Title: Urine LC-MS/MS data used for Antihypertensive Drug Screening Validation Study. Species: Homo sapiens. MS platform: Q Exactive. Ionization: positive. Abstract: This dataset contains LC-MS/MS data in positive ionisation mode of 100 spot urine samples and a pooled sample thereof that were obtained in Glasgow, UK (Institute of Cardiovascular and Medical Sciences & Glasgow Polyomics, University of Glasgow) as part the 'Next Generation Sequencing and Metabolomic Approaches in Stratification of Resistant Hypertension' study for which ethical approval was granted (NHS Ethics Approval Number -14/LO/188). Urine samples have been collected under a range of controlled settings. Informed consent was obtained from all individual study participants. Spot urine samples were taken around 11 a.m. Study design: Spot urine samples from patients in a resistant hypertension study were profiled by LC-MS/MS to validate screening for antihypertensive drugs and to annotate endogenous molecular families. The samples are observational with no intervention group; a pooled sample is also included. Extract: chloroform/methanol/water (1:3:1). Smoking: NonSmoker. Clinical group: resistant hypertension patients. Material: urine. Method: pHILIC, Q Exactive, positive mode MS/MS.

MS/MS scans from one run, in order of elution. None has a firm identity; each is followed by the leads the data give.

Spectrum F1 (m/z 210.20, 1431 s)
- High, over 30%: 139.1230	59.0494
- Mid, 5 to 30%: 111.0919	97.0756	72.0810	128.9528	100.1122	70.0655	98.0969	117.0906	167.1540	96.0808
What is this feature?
No confident match or formula.

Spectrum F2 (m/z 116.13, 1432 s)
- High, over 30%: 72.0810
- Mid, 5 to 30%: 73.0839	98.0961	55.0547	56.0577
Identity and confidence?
Fragments with one fitting formula: 72.0810 C4H10N+.

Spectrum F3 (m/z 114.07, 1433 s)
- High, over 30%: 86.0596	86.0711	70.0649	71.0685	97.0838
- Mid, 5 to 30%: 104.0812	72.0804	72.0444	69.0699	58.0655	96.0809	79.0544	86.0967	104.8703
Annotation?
No confident match or formula.

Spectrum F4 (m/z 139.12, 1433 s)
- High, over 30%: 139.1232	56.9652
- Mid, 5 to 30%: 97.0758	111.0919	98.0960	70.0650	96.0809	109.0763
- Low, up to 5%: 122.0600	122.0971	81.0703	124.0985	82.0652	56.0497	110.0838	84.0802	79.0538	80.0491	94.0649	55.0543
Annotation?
Unknown.

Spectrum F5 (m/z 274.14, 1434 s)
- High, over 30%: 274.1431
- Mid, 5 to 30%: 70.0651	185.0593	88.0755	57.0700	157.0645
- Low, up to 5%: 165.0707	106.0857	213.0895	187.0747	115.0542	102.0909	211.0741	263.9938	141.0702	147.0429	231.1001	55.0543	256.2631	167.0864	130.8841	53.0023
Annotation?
Fragments with one fitting formula: 102.0909 C5H12NO+, 88.0755 C4H10NO+, 70.0651 C4H8N+, 57.0700 C4H9+, 55.0543 C4H7+.

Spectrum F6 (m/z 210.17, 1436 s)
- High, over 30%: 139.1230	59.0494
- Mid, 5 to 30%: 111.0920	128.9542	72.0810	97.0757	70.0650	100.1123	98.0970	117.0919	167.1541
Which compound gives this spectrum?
Fragments with one fitting formula: 167.1541 C10H19N2+, 139.1230 C8H15N2+, 111.0920 C6H11N2+, 97.0757 C5H9N2+.

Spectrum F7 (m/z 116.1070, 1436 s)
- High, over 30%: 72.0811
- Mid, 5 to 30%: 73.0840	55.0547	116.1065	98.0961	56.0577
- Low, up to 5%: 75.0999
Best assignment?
Fragments with one fitting formula: 98.0961 C6H12N+, 72.0811 C4H10N+.
